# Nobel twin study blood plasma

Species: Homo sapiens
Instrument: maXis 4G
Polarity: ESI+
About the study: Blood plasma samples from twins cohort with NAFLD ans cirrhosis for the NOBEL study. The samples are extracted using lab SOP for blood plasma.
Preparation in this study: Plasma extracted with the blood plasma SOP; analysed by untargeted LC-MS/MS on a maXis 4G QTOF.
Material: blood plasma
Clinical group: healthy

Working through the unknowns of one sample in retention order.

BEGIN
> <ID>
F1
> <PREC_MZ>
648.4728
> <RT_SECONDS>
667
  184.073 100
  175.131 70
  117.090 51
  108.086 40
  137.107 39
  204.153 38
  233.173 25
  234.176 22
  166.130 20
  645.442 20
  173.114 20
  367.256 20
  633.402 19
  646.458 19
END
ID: Small ions: 137.107 C8H13N2+.

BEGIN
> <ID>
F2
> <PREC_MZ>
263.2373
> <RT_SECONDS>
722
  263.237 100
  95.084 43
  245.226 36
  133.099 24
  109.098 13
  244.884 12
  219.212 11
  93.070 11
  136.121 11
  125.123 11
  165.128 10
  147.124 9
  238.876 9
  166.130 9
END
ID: Ion formula C18H31O+; adduct and structure open. A better scan would help confirm this.

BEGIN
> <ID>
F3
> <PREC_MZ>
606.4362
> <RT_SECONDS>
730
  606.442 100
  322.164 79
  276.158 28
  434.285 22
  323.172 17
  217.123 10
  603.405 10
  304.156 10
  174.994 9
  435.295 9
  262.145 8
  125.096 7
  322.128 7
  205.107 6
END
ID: Small ions: 125.096 C8H13O+.

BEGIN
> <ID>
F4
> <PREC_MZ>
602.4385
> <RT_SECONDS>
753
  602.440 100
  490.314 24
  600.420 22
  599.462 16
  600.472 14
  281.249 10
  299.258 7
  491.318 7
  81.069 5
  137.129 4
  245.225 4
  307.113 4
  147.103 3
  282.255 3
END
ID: Small ions: 81.069 C6H9+.

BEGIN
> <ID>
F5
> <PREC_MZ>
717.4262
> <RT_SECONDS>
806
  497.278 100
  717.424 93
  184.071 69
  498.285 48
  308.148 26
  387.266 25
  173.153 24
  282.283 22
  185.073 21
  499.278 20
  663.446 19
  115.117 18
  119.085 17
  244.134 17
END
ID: Small ions: 119.085 C9H11+.

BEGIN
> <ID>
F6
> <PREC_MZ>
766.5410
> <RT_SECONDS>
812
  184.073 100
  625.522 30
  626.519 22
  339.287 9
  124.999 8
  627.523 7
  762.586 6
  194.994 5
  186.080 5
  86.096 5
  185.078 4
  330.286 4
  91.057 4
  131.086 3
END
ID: Ion formula C43H77NO8P+; adduct and structure open. Likely class: Glycerophospholipids. A better scan would help confirm this.
Peak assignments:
  86.096 C5H12N+
  124.999 C2H6O4P+
  184.073 C5H15NO4P+

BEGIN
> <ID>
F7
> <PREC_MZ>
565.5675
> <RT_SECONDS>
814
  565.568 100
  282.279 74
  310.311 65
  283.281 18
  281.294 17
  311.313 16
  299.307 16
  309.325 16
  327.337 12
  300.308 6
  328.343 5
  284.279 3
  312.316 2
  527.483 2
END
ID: Likely N-[2-(hexadecanoylamino)ethyl]octadecanamide, CCCCCCCCCCCCCCCCCC(=O)NCCNC(=O)CCCCCCCCCCCCCCC or a close isomer (C36H72N2O2, [M+H]+).
Peak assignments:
  281.294 C18H37N2+
  282.279 C18H36NO+
  309.325 C20H41N2+
  310.311 C20H40NO+
  327.337 C20H43N2O+
Candidates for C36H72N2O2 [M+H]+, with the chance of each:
  N-[2-(hexadecanoylamino)ethyl]octadecanamide, CCCCCCCCCCCCCCCCCC(=O)NCCNC(=O)CCCCCCCCCCCCCCC 0.72
  other 0.28

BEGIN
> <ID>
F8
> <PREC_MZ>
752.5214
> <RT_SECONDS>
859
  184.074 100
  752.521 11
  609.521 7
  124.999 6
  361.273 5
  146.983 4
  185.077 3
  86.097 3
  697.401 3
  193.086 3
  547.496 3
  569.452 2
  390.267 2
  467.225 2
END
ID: C42H75NO8P+; most likely C42H74NO8P as [M+H]+. No structure assigned. Likely class: Glycerophospholipids.
Peak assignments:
  184.074 C5H15NO4P+
  361.273 C23H37O3+
  752.521 C42H75NO8P+ precursor

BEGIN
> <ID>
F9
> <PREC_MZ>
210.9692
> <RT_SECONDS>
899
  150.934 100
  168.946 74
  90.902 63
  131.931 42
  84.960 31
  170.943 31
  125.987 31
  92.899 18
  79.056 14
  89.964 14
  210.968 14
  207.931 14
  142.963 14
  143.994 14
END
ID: Likely inorganic or metal-containing ion.

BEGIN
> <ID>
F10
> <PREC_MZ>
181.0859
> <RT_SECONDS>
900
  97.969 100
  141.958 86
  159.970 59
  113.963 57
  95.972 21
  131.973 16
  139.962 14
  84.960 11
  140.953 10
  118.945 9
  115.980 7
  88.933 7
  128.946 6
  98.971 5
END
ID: Likely inorganic or metal-containing ion.
